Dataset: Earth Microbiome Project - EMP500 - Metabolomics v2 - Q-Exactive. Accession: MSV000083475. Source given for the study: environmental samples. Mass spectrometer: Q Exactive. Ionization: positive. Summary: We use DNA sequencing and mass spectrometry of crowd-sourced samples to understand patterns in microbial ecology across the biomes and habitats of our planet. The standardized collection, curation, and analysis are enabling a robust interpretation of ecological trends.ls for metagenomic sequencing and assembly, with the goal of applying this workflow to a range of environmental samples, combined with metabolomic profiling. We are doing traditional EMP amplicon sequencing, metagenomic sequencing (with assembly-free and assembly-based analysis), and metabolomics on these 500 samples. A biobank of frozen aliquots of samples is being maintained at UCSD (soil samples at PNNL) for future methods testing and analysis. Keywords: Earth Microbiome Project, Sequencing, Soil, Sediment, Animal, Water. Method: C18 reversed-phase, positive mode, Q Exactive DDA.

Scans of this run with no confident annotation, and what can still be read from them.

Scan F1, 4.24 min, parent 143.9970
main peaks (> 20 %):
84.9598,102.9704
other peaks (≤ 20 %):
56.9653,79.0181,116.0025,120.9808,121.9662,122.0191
Reads as inorganic or metal-containing ion.

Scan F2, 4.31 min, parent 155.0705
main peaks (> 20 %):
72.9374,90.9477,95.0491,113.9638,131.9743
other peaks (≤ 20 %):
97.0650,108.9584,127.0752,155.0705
Mass differences fit C2H4O2 to 95.0491. Ion formula C8H11O3+; adduct and structure open. Some main peaks are unassigned, so the spectrum may be mixed.

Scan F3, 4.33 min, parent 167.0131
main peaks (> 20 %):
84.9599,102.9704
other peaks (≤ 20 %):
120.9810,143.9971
Reads as inorganic or metal-containing ion.

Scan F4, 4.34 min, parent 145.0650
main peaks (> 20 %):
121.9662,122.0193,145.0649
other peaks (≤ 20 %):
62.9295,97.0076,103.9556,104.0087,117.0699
Ion formula C10H9O+; adduct and structure open. This scan alone may not settle the call. Some main peaks are unassigned, so the spectrum may be mixed.

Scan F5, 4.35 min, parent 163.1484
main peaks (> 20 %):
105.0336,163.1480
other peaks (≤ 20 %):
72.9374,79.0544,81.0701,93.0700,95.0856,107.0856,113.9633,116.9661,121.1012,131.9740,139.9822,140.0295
Mass differences fit C3H6 to 121.1012, C4H8 to 107.0856, C5H8 to 95.0856. Ion formula C12H19+; adduct and structure open. May be an in-source fragment. Some main peaks are unassigned, so the spectrum may be mixed.

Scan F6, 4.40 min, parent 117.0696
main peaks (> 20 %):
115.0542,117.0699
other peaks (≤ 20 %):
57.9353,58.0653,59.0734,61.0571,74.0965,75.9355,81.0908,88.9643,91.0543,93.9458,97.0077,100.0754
Ion formula C9H9+; adduct and structure open.

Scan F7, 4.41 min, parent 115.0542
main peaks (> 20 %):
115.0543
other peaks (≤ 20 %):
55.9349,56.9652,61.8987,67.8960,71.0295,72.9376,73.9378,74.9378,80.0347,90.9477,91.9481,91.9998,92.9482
Reads as inorganic or metal-containing ion. This scan alone may not settle the call.

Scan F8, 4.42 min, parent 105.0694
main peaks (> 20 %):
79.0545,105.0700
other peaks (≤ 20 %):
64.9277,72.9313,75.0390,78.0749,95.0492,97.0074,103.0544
Ion formula C8H9+; adduct and structure open. This scan alone may not settle the call.

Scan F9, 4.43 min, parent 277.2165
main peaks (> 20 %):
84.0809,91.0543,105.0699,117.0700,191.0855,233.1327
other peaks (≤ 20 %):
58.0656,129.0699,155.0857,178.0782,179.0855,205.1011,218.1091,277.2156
By mass alone: 117.0700 C9H9+, 105.0699 C8H9+, 91.0543 C7H7+, 84.0809 C5H10N+, 58.0656 C3H8N+. Often a marker: 91.0543 (benzyl or tropylium), 84.0809 (lysine or pipecolate immonium); isomers are possible.

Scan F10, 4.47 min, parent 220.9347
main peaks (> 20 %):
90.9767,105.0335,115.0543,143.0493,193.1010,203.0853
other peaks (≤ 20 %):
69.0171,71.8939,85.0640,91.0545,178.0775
No confident match or formula.

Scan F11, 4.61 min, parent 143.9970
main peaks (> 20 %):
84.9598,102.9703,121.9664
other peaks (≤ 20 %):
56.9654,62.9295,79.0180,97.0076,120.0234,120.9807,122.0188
Reads as inorganic or metal-containing ion.

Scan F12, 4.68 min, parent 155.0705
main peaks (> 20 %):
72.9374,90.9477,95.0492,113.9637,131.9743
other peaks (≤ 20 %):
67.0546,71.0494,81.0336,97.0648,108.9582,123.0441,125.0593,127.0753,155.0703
Mass differences fit C2H4O2 to 95.0492. Ion formula C8H11O3+; adduct and structure open. Some main peaks are unassigned, so the spectrum may be mixed.

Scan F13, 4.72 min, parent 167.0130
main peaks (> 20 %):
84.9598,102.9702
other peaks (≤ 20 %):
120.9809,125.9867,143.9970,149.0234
Reads as inorganic or metal-containing ion.

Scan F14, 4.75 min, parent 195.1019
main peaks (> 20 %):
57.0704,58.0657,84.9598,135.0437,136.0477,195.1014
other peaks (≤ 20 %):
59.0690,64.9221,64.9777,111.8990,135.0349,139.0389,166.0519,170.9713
Mass differences fit C4H8 to 139.0389. Ion formula probably C11H15O3+.

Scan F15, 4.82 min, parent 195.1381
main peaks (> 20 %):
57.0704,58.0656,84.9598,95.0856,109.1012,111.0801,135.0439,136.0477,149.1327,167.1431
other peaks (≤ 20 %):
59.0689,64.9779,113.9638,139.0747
Mass differences fit CO to 167.1431, CH2O2 to 149.1327, C4H8 to 139.0747. Ion formula C12H19O2+; adduct and structure open.

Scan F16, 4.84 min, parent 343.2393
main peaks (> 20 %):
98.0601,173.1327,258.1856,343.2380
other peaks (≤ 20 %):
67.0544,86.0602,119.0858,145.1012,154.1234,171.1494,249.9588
By mass alone: 173.1327 C13H17+, 171.1494 C9H19N2O+, 145.1012 C11H13+, 119.0858 C9H11+, 98.0601 C5H8NO+, 86.0602 C4H8NO+, 67.0544 C5H7+. Formula candidates: C21H31N2O2+ (score 0.31, explains 89%).

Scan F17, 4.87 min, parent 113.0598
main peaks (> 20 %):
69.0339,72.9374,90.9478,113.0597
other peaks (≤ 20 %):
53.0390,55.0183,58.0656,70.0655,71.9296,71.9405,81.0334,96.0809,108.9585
Ion formula C6H9O2+; adduct and structure open.

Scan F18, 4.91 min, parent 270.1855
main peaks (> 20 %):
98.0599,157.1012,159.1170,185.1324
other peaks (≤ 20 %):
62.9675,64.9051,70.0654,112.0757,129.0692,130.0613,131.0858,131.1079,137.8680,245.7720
Likely formula C18H23NO ([M+H]+, ion C18H24NO+).
Structure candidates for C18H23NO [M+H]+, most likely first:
- 0.50 CC1C2Cc3ccccc3C1(C)CCN2C(=O)C1CC1
- 0.03 Cc1cccc2c1C1(C)CCN3C(=O)CCC3C1CC2
- 0.03 Cc1ccc2c(c1)C1(C)CCN3C(=O)CCC3C1CC2
- 0.44 something else

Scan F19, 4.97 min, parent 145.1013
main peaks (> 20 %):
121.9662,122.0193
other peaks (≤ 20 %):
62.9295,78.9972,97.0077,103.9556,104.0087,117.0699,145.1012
Mass differences fit C2H4 to 117.0699. Ion formula C11H13+; adduct and structure open. This scan alone may not settle the call. Some main peaks are unassigned, so the spectrum may be mixed.

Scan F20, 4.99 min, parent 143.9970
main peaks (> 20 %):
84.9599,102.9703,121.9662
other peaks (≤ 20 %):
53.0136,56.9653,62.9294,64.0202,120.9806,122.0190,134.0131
Reads as inorganic or metal-containing ion.

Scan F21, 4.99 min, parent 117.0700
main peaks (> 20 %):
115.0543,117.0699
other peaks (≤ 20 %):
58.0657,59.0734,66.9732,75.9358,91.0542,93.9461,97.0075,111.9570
Ion formula C9H9+; adduct and structure open. This scan alone may not settle the call.

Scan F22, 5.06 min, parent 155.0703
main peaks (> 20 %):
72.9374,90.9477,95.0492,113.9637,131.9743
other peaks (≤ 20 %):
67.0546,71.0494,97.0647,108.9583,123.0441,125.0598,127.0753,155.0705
Mass differences fit CO to 127.0753, C2H4O2 to 95.0492. Ion formula C8H11O3+; adduct and structure open. Some main peaks are unassigned, so the spectrum may be mixed.

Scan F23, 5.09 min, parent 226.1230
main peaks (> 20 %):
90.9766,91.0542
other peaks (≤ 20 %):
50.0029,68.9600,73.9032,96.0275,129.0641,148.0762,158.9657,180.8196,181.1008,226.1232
Ion formula probably C15H16NO+. This scan alone may not settle the call.

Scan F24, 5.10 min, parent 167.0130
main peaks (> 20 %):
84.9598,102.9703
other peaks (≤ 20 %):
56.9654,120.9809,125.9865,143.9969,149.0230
Reads as inorganic or metal-containing ion.

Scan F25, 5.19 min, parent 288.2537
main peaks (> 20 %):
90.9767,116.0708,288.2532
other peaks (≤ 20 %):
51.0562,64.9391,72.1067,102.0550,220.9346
Ion formula probably C16H34NO3+. This scan alone may not settle the call.

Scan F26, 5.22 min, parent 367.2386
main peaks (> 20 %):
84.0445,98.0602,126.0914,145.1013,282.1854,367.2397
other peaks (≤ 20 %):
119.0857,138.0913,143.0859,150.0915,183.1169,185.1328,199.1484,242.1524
Ion formula probably C23H31N2O2+.

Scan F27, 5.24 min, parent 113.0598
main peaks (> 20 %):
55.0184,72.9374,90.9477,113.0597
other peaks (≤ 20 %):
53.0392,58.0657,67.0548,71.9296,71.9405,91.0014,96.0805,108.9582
Ion formula C6H9O2+; adduct and structure open. This scan alone may not settle the call. Some main peaks are unassigned, so the spectrum may be mixed.

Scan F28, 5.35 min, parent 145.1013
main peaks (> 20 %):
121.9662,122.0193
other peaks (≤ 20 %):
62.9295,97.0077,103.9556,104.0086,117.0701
Ion formula C11H13+; adduct and structure open. This scan alone may not settle the call. Some main peaks are unassigned, so the spectrum may be mixed.

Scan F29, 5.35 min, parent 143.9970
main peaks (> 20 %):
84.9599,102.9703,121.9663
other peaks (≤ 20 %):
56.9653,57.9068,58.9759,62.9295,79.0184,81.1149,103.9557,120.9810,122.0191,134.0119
Reads as inorganic or metal-containing ion.
